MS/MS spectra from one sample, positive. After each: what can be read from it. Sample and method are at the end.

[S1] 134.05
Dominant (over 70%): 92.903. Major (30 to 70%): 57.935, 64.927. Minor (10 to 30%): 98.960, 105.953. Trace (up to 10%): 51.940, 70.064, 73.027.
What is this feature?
Reads as inorganic or metal-containing ion. Eluted at 16.9 min.

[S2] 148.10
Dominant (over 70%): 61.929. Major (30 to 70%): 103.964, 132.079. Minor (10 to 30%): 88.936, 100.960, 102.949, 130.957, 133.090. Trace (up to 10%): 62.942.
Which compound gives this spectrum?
Reads as inorganic or metal-containing ion. A better scan would help confirm this. Eluted at 16.9 min.

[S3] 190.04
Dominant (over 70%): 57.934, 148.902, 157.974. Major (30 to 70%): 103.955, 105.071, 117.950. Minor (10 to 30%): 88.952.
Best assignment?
Reads as inorganic or metal-containing ion. A better scan would help confirm this. Eluted at 16.9 min.

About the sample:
Organism: Mus musculus
Mass spectrometer: ABI Sciex 5600 TripleTOF
Study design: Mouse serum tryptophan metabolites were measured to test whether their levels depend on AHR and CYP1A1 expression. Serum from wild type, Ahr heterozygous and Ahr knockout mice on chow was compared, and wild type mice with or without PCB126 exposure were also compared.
This injection: genotype: wild type; treatment: none (chow diet); material: serum; chromatography: Reversed phase; ACQUITY UPLC BEH C18 (100 x 2.1mm,1.7um)
Study: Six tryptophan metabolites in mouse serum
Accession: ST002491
